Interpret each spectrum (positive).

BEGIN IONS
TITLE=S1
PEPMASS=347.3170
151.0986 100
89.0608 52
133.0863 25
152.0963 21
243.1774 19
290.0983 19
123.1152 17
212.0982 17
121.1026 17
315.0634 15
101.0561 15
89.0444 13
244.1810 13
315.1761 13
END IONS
Best ion formula, uncertain: C20H43O4+. A better scan would help confirm this. Some main peaks are unassigned, so the spectrum may be mixed. Eluted at 572 s.

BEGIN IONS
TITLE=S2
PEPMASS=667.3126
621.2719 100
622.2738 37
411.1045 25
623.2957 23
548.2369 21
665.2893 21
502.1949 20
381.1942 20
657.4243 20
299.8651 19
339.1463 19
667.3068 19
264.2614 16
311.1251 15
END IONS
Best ion formula, uncertain: C38H43N4O7+. A better scan would help confirm this. Confidence 0.70. Eluted at 583 s.
Chance of each structure for C38H42N4O7 [M+H]+: CCOC(=O)CC(O)=c1c(C)c2[nH]c1=CC1=NC(=CC3=NC(=CC4=NC(=C2)C(C)=C4CCC(=O)OC)C(CCC(=O)OC)=C3C)C(C)=C1C: 0.10 | COC(=O)CCC1=C(C)C2=NC1=CC1=NC(=Cc3[nH]c(c(=C(C)O)c3C)=CC3=NC(=C2)C(CCC(=O)OC)=C3C)C(C)=C1CCC(=O)OC: 0.07 | other: 0.83
Annotated peaks: 339.1463 C18H19N4O3+ | 381.1942 C23H27NO4+• | 621.2719 C36H37N4O6+ loss of C2H6O | 667.3068 C38H43N4O7+ precursor

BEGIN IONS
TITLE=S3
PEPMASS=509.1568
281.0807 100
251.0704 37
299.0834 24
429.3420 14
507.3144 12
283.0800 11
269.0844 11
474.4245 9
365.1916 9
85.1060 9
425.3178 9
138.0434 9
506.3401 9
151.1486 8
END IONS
Ion C29H26NaO7+, likely [M+Na]+ of C29H26O7; structure open. A better scan would help confirm this. Confidence 0.78. Eluted at 580 s.
Annotated peaks: 251.0704 C16H11O3+ | 281.0807 C17H13O4+ | 283.0800 C11H16NaO7+

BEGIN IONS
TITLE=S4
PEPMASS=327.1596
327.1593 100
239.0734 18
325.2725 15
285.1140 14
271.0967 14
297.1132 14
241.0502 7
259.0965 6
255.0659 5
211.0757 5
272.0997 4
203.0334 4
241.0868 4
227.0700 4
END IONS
Ion C20H23O4+, likely [M+H]+ of C20H22O4; structure open. Eluted at 577 s.

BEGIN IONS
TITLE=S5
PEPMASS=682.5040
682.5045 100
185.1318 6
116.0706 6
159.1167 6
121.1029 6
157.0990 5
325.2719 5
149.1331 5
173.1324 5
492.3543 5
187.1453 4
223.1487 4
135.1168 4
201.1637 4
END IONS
Best ion formula, uncertain: C42H68NO6+. Another ion of the same compound would help confirm this. Eluted at 573 s.

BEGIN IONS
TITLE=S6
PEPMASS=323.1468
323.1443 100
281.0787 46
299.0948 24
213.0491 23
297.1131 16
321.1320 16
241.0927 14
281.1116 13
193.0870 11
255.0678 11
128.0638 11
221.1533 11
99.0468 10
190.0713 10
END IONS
Unknown. Eluted at 586 s.

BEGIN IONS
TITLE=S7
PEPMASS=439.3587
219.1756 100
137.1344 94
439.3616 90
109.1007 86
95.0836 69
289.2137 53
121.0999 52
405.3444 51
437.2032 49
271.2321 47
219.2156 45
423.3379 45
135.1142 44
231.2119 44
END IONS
Unknown. Eluted at 584 s.

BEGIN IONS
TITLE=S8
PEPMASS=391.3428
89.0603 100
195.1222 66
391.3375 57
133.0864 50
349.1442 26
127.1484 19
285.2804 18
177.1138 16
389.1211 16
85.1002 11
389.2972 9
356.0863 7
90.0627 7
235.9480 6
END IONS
Small ions: 133.0864 C6H13O3+, 127.1484 C9H19+, 89.0603 C4H9O2+. Eluted at 570 s.

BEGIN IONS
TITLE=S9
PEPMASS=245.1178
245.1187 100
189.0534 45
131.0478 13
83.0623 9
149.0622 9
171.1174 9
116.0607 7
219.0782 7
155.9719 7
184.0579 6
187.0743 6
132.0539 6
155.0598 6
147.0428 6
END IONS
Ion formula C15H17O3+; adduct and structure open. Eluted at 580 s.

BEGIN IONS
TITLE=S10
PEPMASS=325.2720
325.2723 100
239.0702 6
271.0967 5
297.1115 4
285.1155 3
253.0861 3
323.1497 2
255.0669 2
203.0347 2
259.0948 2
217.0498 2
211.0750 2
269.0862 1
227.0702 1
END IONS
Best ion formula, uncertain: C18H38NaO3+. Another ion of the same compound would help confirm this. Eluted at 573 s.

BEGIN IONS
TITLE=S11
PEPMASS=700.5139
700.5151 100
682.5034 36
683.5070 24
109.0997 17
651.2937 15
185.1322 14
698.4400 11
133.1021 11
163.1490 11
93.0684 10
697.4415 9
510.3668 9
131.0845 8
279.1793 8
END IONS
Best ion formula, uncertain: C42H70NO7+. A better scan would help confirm this. Eluted at 575 s.

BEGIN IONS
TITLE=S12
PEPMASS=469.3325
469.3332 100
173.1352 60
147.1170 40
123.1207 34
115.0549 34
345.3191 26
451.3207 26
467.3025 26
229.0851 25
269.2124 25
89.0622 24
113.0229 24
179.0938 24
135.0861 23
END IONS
Best ion formula, uncertain: C30H45O4+. Some main peaks are unassigned, so the spectrum may be mixed. Eluted at 578 s.

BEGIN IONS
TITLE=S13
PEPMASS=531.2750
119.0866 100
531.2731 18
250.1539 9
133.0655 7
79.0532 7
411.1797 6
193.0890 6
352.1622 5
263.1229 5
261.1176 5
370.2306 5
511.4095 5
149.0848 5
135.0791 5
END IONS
Best ion formula, uncertain: C29H35F4N4O+. Confidence 0.84. Eluted at 583 s.
Annotated peaks: 133.0655 C9H9O+ | 263.1229 C19H16F+ | 352.1622 C21H20F2N3+ loss of C8H15F2NO | 531.2731 C29H35F4N4O+ precursor

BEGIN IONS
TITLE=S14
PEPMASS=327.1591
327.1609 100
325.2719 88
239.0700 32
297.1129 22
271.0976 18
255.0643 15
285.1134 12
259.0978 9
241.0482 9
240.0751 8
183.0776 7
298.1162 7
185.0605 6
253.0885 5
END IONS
Ion formula C20H23O4+; adduct and structure open. A better scan would help confirm this. Eluted at 571 s.

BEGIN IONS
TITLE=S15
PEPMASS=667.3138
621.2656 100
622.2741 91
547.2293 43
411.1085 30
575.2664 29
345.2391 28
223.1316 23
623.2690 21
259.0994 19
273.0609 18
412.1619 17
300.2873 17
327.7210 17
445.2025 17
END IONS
Best ion formula, uncertain: C38H43N4O7+. Eluted at 576 s.

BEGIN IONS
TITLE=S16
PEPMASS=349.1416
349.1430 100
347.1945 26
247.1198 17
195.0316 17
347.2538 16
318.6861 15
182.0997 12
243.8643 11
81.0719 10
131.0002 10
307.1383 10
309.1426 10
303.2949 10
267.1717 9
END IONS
Best ion formula, uncertain: C20H22NaO4+. A better scan would help confirm this. Eluted at 584 s.

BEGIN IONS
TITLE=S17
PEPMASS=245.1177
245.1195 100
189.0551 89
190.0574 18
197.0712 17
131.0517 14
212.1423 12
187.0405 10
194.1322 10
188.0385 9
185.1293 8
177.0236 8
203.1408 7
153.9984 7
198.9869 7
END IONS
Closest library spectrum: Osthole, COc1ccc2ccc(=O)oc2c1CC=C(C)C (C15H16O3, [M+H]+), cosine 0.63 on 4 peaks; too weak to name it. Losses from the precursor: C4H8 to 189.0551. Eluted at 584 s.

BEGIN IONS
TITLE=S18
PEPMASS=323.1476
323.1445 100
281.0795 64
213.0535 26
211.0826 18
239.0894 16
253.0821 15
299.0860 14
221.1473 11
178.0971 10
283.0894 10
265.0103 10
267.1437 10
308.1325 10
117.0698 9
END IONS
Small ions: 117.0698 C9H9+. Eluted at 579 s.

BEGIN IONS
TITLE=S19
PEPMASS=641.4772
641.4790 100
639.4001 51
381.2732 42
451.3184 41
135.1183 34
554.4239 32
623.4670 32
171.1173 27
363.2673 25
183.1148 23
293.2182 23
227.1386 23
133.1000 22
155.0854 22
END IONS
Best ion formula, uncertain: C40H65O6+. A better scan would help confirm this. Some main peaks are unassigned, so the spectrum may be mixed. Eluted at 574 s.

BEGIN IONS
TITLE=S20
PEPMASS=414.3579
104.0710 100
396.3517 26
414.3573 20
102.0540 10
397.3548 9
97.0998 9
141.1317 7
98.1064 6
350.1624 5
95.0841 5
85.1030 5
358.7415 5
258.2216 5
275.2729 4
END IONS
Ion formula C24H48NO4+; adduct and structure open. A better scan would help confirm this. Confidence 0.96. Eluted at 579 s.
Annotated peaks: 104.0710 C4H10NO2+ | 414.3573 C24H48NO4+ precursor

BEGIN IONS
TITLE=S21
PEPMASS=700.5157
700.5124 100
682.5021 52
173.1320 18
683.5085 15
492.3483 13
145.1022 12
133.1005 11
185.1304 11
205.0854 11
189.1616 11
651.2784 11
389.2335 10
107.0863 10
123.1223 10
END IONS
Best ion formula, uncertain: C42H70NO7+. Eluted at 576 s.

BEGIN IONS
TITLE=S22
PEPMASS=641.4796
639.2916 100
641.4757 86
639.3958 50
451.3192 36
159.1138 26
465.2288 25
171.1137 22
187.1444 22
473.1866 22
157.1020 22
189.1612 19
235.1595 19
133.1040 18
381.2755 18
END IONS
Best ion formula, uncertain: C40H65O6+. A better scan would help confirm this. Some main peaks are unassigned, so the spectrum may be mixed. Eluted at 582 s.

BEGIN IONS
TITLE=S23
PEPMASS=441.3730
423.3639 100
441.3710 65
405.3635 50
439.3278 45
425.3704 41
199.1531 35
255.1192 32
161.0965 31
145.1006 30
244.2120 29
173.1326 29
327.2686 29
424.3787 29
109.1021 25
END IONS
Ion formula C30H49O2+; adduct and structure open. Some main peaks are unassigned, so the spectrum may be mixed. Eluted at 586 s.

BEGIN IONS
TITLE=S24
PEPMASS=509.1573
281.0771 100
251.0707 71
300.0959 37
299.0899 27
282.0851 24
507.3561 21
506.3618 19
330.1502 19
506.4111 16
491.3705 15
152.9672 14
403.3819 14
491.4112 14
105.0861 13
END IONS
Best ion formula, uncertain: C29H26NaO7+. A better scan would help confirm this. Eluted at 577 s.

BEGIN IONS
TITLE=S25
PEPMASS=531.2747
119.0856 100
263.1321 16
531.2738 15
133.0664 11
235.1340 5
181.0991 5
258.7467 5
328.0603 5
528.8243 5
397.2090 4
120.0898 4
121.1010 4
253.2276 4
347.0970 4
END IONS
Best ion formula, uncertain: C29H35F4N4O+. A better scan would help confirm this. Confidence 0.82. Eluted at 581 s.
Annotated peaks: 119.0856 C9H11+ | 121.1010 C9H13+ | 253.2276 C15H29N2O+ | 397.2090 C24H27F2N2O+ loss of C5H8F2N2 | 531.2738 C29H35F4N4O+ precursor

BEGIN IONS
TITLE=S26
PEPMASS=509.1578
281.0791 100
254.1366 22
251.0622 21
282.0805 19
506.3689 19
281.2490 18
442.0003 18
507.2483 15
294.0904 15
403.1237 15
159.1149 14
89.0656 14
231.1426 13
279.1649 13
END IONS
Best ion formula, uncertain: C26H30KO8+. Some main peaks are unassigned, so the spectrum may be mixed. Eluted at 576 s.

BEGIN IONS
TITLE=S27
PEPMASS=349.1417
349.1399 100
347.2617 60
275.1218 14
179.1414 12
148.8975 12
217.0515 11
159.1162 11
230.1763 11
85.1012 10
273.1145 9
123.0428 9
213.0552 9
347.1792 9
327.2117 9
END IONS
Best ion formula, uncertain: C20H22NaO4+. A better scan would help confirm this. Eluted at 585 s.

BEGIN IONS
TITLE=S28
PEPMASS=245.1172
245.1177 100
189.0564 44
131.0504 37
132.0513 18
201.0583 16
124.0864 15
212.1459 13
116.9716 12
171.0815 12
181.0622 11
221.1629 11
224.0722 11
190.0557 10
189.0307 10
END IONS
Best ion formula, uncertain: C15H17O3+. Eluted at 583 s.

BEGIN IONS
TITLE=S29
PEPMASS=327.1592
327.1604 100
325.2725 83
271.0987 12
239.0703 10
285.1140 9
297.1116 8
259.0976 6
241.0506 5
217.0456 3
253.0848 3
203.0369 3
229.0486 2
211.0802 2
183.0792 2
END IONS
Ion formula C20H23O4+; adduct and structure open. A better scan would help confirm this. Eluted at 575 s.

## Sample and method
Source: Citrus sinensis
Acquired on: maXis 4G
Preparation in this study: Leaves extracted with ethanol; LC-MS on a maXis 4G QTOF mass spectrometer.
Extract: ethanol
Method: maXis 4G LC-MS
Material: leaf
Study: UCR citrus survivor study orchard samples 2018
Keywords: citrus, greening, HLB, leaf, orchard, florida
